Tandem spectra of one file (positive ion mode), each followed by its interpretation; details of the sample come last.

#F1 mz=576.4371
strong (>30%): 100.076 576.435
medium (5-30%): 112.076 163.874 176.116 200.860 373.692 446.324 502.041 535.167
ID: Low-mass fragments fit 112.076 C6H10NO+, 100.076 C5H10NO+. Retention 3.8 min.

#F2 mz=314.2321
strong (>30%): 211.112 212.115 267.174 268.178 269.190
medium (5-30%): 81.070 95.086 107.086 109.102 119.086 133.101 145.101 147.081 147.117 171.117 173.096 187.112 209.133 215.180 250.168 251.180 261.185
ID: Composition C17H32NO4+; not identified further. This scan alone may not settle the call. Much of the strong signal is not assigned to this ion. Retention 3.8 min.

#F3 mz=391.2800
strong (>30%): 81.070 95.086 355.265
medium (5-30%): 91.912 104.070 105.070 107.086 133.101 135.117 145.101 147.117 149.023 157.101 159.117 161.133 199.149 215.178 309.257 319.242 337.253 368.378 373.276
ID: Low-mass fragments fit 161.133 C12H17+, 159.117 C12H15+, 157.101 C12H13+, 147.117 C11H15+, 145.101 C11H13+, 135.117 C10H15+, 133.101 C10H13+, 107.086 C8H11+, 105.070 C8H9+, 104.070 C4H10NO2+, 95.086 C7H11+, 81.070 C6H9+. Retention 3.8 min.

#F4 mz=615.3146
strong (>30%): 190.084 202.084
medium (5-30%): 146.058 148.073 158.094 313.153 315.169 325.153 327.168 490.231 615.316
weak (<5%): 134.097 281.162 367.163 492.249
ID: [M+Na]+ of C33H44N4O6; best candidate, uncertain: Urobilinogen, CCC1=C(C)C(Cc2[nH]c(Cc3[nH]c(CC4NC(=O)C(C)=C4CC)c(C)c3CCC(=O)O)c(CCC(=O)O)c2C)NC1=O. Confidence 0.68. Retention 3.8 min.
Peaks:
- m/z 615.316 C33H44N4NaO6+ precursor
- m/z 490.231 C26H33N3NaO5+
- m/z 327.168 C17H24N2NaO3+
- m/z 325.153 C17H22N2NaO3+
- m/z 315.169 C16H24N2NaO3+
- m/z 313.153 C16H22N2NaO3+
- m/z 202.084 C10H13NNaO2+
- m/z 190.084 C9H13NNaO2+
- m/z 158.094 C9H13NNa+
- m/z 148.073 C7H11NNaO+
- m/z 146.058 C7H9NNaO+
- m/z 134.097 C9H12N+
Candidates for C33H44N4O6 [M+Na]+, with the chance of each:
- Urobilinogen, CCC1=C(C)C(Cc2[nH]c(Cc3[nH]c(CC4NC(=O)C(C)=C4CC)c(C)c3CCC(=O)O)c(CCC(=O)O)c2C)NC1=O 0.68
- CCC1=C(C)C(Cc2[nH]c(Cc3[nH]c(CC4NC(=O)C(CC)=C4C)c(C)c3CCC(=O)O)c(CCC(=O)O)c2C)NC1=O 0.08
- not listed 0.24

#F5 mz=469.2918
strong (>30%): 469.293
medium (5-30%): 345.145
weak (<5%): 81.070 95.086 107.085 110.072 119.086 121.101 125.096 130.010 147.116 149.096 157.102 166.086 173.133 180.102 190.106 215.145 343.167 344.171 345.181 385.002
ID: Composition C27H42NaO5+; not identified further. Another ion of the same compound would help confirm this. Retention 3.8 min.

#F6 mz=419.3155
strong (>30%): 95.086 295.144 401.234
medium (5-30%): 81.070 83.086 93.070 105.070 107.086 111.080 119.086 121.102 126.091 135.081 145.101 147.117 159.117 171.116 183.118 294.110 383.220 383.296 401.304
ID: Composition C26H43O4+; not identified further. Confidence 1.00. Retention 3.8 min.
Peaks:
- m/z 401.304 C26H41O3+ loss of H2O
- m/z 383.296 C26H39O2+ loss of 2 H2O
- m/z 183.118 C14H15+
- m/z 171.116 C13H15+
- m/z 159.117 C12H15+
- m/z 147.117 C11H15+
- m/z 145.101 C11H13+
- m/z 135.081 C9H11O+
- m/z 121.102 C9H13+
- m/z 119.086 C9H11+
- m/z 111.080 C7H11O+
- m/z 107.086 C8H11+
- m/z 105.070 C8H9+
- m/z 95.086 C7H11+
- m/z 93.070 C7H9+
- m/z 83.086 C6H11+
- m/z 81.070 C6H9+

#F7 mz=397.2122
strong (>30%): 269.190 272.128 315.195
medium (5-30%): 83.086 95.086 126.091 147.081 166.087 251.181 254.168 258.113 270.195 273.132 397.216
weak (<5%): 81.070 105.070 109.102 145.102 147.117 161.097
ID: Ion formula probably C23H29N2O4+. This spectrum alone may not be enough to confirm it. Confidence 0.57. Retention 3.8 min.
Peaks:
- m/z 397.216 C23H29N2O4+ precursor
- m/z 315.195 C20H27O3+ loss of C3H2N2O
- m/z 272.128 C16H18NO3+
- m/z 269.190 C19H25O+
- m/z 258.113 C15H16NO3+
- m/z 166.087 C9H12NO2+
- m/z 161.097 C11H13O+
- m/z 147.117 C11H15+
- m/z 147.081 C10H11O+
- m/z 145.102 C11H13+
- m/z 126.091 C7H12NO+
- m/z 109.102 C8H13+
- m/z 105.070 C8H9+
- m/z 95.086 C7H11+
- m/z 83.086 C6H11+
- m/z 81.070 C6H9+

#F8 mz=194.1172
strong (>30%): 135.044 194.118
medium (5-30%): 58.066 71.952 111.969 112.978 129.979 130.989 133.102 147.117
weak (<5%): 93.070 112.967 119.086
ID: Likely formula C11H16NO2 ([M]+, ion C11H16NO2+). Confidence 0.79. Retention 3.9 min.
Peaks:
- m/z 194.118 C11H16NO2+ precursor
- m/z 135.044 C8H7O2+ loss of C3H9N
- m/z 133.102 C10H13+ loss of CH3NO2
- m/z 119.086 C9H11+ loss of C2H5NO2
- m/z 93.070 C7H9+
- m/z 58.066 C3H8N+
Candidates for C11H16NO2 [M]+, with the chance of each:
- (4-carboxyphenyl)methyl-trimethylazanium, C[N+](C)(C)Cc1ccc(C(=O)O)cc1 0.48
- (3-carboxyphenyl)methyl-trimethylazanium, C[N+](C)(C)Cc1cccc(C(=O)O)c1 0.03
- not listed 0.49

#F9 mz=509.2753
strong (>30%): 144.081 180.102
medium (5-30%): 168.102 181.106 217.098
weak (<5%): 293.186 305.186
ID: Low-mass fragments fit 144.081 C10H10N+. Candidate ion formulas, none certain: C28H37N4O5+, score 0.21. Retention 3.9 min.

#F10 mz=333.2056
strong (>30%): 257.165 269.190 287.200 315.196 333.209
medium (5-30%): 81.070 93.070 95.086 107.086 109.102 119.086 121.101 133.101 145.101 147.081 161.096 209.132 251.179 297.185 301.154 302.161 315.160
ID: Precursor loses H2O to 315.196, 2 H2O to 297.185, CH2O2 to 287.200, CH2O2 + H2O to 269.190. Low-mass fragments fit 145.101 C11H13+, 133.101 C10H13+, 121.101 C9H13+, 119.086 C9H11+, 109.102 C8H13+, 107.086 C8H11+, 95.086 C7H11+, 93.070 C7H9+, 81.070 C6H9+. Retention 3.9 min.

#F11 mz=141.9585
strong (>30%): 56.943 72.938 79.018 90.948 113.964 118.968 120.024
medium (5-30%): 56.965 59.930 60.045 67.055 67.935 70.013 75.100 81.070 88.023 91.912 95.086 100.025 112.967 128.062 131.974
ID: Reads as inorganic or metal-containing ion. Confidence 0.80. Retention 3.9 min.

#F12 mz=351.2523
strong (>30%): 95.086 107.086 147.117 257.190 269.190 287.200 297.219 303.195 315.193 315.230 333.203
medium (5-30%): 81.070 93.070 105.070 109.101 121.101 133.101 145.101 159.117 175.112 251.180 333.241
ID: Ion formula probably C21H35O4+. Confidence 0.57. Retention 4.0 min.
Peaks:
- m/z 333.241 C21H33O3+ loss of H2O
- m/z 303.195 C19H27O3+ loss of C2H8O
- m/z 287.200 C19H27O2+ loss of C2H8O2
- m/z 269.190 C19H25O+ loss of C2H10O3
- m/z 257.190 C18H25O+ loss of C3H10O3
- m/z 251.180 C19H23+
- m/z 175.112 C12H15O+
- m/z 159.117 C12H15+
- m/z 147.117 C11H15+
- m/z 145.101 C11H13+
- m/z 133.101 C10H13+
- m/z 121.101 C9H13+
- m/z 109.101 C8H13+
- m/z 107.086 C8H11+
- m/z 105.070 C8H9+
- m/z 95.086 C7H11+
- m/z 93.070 C7H9+
- m/z 81.070 C6H9+
Candidates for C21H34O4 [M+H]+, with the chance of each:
- 3alpha,20alpha,21-Trihydroxy-5beta-pregnane-11-one, CC12CC(=O)C3C(CCC4CC(O)CCC43C)C1CCC2C(O)CO 0.13
- Pregnanetriolone, CC(O)C1(O)CCC2C3CCC4CC(O)CCC4(C)C3C(=O)CC21C 0.06
- not listed 0.81

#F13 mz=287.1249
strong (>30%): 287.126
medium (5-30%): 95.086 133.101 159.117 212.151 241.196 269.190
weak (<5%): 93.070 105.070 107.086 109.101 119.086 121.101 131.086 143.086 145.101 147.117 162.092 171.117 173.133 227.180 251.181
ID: Likely formula C15H20O4 ([M+Na]+, ion C15H20NaO4+). Confidence 0.72. Retention 4.0 min.
Peaks:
- m/z 287.126 C15H20NaO4+ precursor
- m/z 173.133 C13H17+
- m/z 171.117 C13H15+
- m/z 159.117 C12H15+
- m/z 147.117 C11H15+
- m/z 145.101 C11H13+
- m/z 143.086 C11H11+
- m/z 133.101 C10H13+
- m/z 131.086 C10H11+
- m/z 121.101 C9H13+
- m/z 119.086 C9H11+
- m/z 109.101 C8H13+
- m/z 107.086 C8H11+
- m/z 105.070 C8H9+
- m/z 95.086 C7H11+
- m/z 93.070 C7H9+

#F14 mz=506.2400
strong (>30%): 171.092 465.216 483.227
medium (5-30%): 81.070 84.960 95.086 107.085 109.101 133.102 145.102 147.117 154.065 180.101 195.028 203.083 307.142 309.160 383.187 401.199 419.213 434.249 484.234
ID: Low-mass fragments fit 171.092 C11H11N2+, 147.117 C11H15+, 145.102 C11H13+, 133.102 C10H13+, 109.101 C8H13+, 107.085 C8H11+, 95.086 C7H11+, 81.070 C6H9+. Retention 4.0 min.

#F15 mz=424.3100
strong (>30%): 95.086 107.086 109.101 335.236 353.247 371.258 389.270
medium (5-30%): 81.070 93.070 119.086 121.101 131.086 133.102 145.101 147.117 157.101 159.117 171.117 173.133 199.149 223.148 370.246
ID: Low-mass fragments fit 173.133 C13H17+, 171.117 C13H15+, 159.117 C12H15+, 157.101 C12H13+, 147.117 C11H15+, 145.101 C11H13+, 133.102 C10H13+, 131.086 C10H11+, 121.101 C9H13+, 119.086 C9H11+, 109.101 C8H13+, 107.086 C8H11+, 95.086 C7H11+, 93.070 C7H9+, 81.070 C6H9+. Retention 4.0 min.

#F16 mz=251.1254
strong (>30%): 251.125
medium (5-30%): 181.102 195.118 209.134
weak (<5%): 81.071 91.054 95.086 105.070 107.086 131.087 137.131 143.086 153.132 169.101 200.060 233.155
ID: Composition C12H20NaO4+; not identified further. Another ion of the same compound would help confirm this. Retention 4.1 min.

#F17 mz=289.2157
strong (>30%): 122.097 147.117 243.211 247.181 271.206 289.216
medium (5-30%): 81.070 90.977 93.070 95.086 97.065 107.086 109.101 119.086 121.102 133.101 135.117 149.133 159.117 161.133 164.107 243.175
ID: Composition C19H29O2+; not identified further. This scan alone may not settle the call. Confidence 0.94. Retention 4.1 min.
Peaks:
- m/z 289.216 C19H29O2+ precursor
- m/z 271.206 C19H27O+ loss of H2O
- m/z 243.211 C18H27+ loss of CH2O2
- m/z 243.175 C17H23O+ loss of C2H6O
- m/z 161.133 C12H17+
- m/z 159.117 C12H15+
- m/z 149.133 C11H17+
- m/z 147.117 C11H15+
- m/z 135.117 C10H15+
- m/z 133.101 C10H13+
- m/z 121.102 C9H13+
- m/z 119.086 C9H11+
- m/z 109.101 C8H13+
- m/z 107.086 C8H11+
- m/z 97.065 C6H9O+
- m/z 95.086 C7H11+
- m/z 93.070 C7H9+
- m/z 81.070 C6H9+

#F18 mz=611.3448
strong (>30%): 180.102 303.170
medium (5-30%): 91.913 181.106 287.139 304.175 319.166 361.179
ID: Likely formula C33H46N4O7 ([M+H]+, ion C33H47N4O7+). This scan alone may not settle the call. Confidence 0.79. Retention 4.1 min.
Peaks:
- m/z 361.179 C24H25O3+
- m/z 319.166 C17H23N2O4+
- m/z 303.170 C17H23N2O3+
- m/z 287.139 C16H19N2O3+
- m/z 180.102 C10H14NO2+

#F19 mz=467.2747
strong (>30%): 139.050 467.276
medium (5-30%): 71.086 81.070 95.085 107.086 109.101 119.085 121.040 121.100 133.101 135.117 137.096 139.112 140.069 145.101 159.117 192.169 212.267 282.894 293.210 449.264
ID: Ion formula probably C24H39N2O7+. This scan alone may not settle the call. Confidence 0.71. Retention 4.1 min.
Peaks:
- m/z 467.276 C24H39N2O7+ precursor
- m/z 449.264 C24H37N2O6+ loss of H2O
- m/z 293.210 C18H29O3+
- m/z 159.117 C12H15+
- m/z 145.101 C11H13+
- m/z 139.112 C9H15O+
- m/z 139.050 C6H7N2O2+
- m/z 137.096 C9H13O+
- m/z 135.117 C10H15+
- m/z 133.101 C10H13+
- m/z 121.040 C6H5N2O+
- m/z 119.085 C9H11+
- m/z 109.101 C8H13+
- m/z 107.086 C8H11+
- m/z 95.085 C7H11+
- m/z 81.070 C6H9+
- m/z 71.086 C5H11+

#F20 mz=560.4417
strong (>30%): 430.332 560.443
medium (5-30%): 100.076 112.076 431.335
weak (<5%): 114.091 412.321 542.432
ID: Likely formula C33H57N3O4 ([M+H]+, ion C33H58N3O4+). Confidence 0.75. Retention 4.1 min.
Peaks:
- m/z 560.443 C33H58N3O4+ precursor
- m/z 542.432 C33H56N3O3+ loss of H2O
- m/z 430.332 C27H44NO3+
- m/z 412.321 C27H42NO2+
- m/z 114.091 C6H12NO+
- m/z 112.076 C6H10NO+
- m/z 100.076 C5H10NO+
Candidates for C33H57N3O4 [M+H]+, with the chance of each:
- CC(=O)NCCCCNCCCNC(=O)CC=C(C)C1CCC2C3C(O)CC4CC(O)CCC4(C)C3CCC12C (in silico) 0.17
- not listed 0.83

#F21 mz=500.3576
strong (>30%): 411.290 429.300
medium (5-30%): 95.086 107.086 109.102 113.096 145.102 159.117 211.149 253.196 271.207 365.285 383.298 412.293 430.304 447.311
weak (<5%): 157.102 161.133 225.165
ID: [M+NH4]+ of C27H46O7; a weak lead is CC(CCC(=O)C(O)C(O)CO)C1CCC2C3C(O)CC4CC(O)CCC4(C)C3CC(O)C12C or something close to it. Confidence 0.51. Retention 4.1 min.
Peaks:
- m/z 447.311 C27H43O5+ loss of 2 H2O + NH3
- m/z 429.300 C27H41O4+ loss of H9NO3
- m/z 411.290 C27H39O3+ loss of H11NO4
- m/z 365.285 C26H37O+
- m/z 253.196 C19H25+
- m/z 225.165 C17H21+
- m/z 211.149 C16H19+
- m/z 161.133 C12H17+
- m/z 159.117 C12H15+
- m/z 157.102 C12H13+
- m/z 145.102 C11H13+
- m/z 113.096 C7H13O+
- m/z 109.102 C8H13+
- m/z 107.086 C8H11+
- m/z 95.086 C7H11+

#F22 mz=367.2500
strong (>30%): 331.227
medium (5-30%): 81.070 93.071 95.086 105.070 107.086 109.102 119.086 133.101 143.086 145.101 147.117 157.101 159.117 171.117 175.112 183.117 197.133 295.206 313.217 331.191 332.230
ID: Low-mass fragments fit 159.117 C12H15+, 157.101 C12H13+, 147.117 C11H15+, 145.101 C11H13+, 143.086 C11H11+, 133.101 C10H13+, 119.086 C9H11+, 109.102 C8H13+, 107.086 C8H11+, 105.070 C8H9+, 95.086 C7H11+, 93.071 C7H9+, 81.070 C6H9+. Retention 4.1 min.

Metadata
Species: Rattus norvegicus
Mass spectrometer: Q Exactive
Preparation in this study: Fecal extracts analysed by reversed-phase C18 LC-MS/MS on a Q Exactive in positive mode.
Treatment: prebiotic diet
Setting: normal light-dark cycle
Material: feces
Title: ONR Primary - Rat - fecal
